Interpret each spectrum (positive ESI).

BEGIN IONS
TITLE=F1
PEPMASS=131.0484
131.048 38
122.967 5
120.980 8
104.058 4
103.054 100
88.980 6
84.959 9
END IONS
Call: Ion formula probably C9H7O+. Estimated probability 0.89. Retention 0.7 min.
Annotated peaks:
  131.048 C9H7O+ (precursor)
  103.054 C8H7+ (CO lost)

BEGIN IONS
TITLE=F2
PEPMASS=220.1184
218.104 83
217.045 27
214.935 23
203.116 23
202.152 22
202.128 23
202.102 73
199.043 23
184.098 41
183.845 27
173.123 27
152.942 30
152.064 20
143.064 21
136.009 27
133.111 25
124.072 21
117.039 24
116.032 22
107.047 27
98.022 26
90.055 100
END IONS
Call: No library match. No formula scored well. Mass differences fit 2 H2O to 184.098. By mass alone: 90.055 C3H8NO2+. Retention 0.9 min.

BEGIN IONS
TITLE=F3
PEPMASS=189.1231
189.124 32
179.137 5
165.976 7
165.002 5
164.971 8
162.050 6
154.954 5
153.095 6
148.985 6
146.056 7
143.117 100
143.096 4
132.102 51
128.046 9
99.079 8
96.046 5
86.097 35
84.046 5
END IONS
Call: Likely formula C8H16N2O3 ([M+H]+, ion C8H17N2O3+). Class: Carboxylic acids and derivatives. A better scan would help confirm this. Estimated probability 0.93. Retention 0.9 min.
Structure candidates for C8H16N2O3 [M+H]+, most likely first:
  15% Gly-Ile, CCC(C)C(NC(=O)CN)C(=O)O
  85% none of these
Annotated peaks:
  189.124 C8H17N2O3+ (precursor)
  143.117 C7H15N2O+ (CH2O2 lost)
  132.102 C6H14NO2+ (C2H3NO lost)
  86.097 C5H12N+

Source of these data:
Sample origin: Homo sapiens
MS platform: maXis impact HD
Preparation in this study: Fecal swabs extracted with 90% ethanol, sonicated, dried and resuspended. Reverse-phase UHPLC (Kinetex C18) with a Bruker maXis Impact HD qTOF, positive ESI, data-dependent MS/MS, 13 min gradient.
Extract: 90% ethanol-water
Method: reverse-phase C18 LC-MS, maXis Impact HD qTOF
Material: stool (fecal swab)
Study: American Gut Phase 1 - Metabolomics
MassIVE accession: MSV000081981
